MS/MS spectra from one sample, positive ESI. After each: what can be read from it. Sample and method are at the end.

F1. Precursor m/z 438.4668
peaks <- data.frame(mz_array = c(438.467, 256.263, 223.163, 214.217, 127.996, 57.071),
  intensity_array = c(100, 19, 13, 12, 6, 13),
  assignment = c("C29H60NO+ (precursor)", "C16H34NO+", NA, "C13H28NO+", NA, "C4H9+"))
Result: [M+H]+ of C29H59NO; a weak lead is N-butylpentacosanamide, CCCCCCCCCCCCCCCCCCCCCCCCC(=O)NCCCC or something close to it. (p = 0.51). Eluted at 476 s.

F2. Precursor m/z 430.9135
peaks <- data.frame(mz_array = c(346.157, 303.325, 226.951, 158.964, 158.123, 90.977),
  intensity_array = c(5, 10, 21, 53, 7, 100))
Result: Reads as salt cluster ion (C6H6O12Na7+). (p = 0.84). Eluted at 480 s.

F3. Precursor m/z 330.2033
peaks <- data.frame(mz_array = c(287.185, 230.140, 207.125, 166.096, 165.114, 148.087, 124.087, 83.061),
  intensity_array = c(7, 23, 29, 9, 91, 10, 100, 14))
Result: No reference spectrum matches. Formula: undetermined. Fragments with one fitting formula: 165.114 C8H13N4+, 124.087 C6H10N3+, 83.061 C4H7N2+. Eluted at 478 s.

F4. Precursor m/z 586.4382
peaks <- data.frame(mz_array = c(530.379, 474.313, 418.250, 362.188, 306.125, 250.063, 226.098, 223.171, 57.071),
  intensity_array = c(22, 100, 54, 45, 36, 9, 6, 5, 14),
  assignment = c(NA, "C28H45NO3P+", "C24H37NO3P+", "C20H29NO3P+", "C16H21NO3P+", "C12H13NO3P+", NA, NA, "C4H9+"))
Result: Ion C36H61NO3P+, likely [M+H]+ of C36H60NO3P; structure open. Likely class: Benzene and substituted derivatives. (p = 0.81). Eluted at 442 s.
Ranked candidates for C36H60NO3P [M+H]+: CCCCN(CCCC)P(=O)(Oc1ccc(C(C)(C)C)cc1C(C)(C)C)Oc1ccc(C(C)(C)C)cc1C(C)(C)C (in silico) (11%); CC(C)(C)c1cc(C(C)(C)C)c(OP(N)(=O)Oc2c(C(C)(C)C)cc(C(C)(C)C)cc2C(C)(C)C)c(C(C)(C)C)c1 (in silico) (3%); something else (86%)

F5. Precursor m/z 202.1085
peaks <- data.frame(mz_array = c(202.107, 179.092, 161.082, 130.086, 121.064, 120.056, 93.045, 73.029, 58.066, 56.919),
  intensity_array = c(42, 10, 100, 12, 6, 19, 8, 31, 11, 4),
  assignment = c("C10H12N5+ (precursor)", NA, "C8H9N4+", NA, NA, "C6H6N3+", "C5H5N2+", NA, "C3H8N+", NA))
Result: Tentative composition C10H12N5+. This spectrum alone may not be enough to confirm it. (p = 0.84). Eluted at 446 s.

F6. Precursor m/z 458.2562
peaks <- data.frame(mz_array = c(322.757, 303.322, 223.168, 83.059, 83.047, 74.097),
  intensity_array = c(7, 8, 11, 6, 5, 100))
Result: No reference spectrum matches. Candidate ion formulas, none certain: C26H37ClN3O2+ (score 0.44, explains 56%). Fragments with one fitting formula: 74.097 C4H12N+. Eluted at 472 s.

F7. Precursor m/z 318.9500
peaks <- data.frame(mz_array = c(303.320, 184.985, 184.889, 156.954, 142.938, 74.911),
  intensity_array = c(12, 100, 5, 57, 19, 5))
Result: Likely inorganic or metal-containing ion. (p = 0.80). Eluted at 479 s.

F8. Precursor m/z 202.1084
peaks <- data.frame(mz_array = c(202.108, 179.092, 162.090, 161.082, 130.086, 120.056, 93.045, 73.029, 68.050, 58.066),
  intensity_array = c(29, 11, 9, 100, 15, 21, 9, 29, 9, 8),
  assignment = c("C10H12N5+ (precursor)", NA, NA, "C8H9N4+", NA, "C6H6N3+", "C5H5N2+", NA, "C4H6N+", "C3H8N+"))
Result: The ion is C10H12N5+. A better scan would help confirm this. (p = 0.96). Eluted at 469 s.

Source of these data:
Instrument: Q Exactive HF
Run type: medium control
Study: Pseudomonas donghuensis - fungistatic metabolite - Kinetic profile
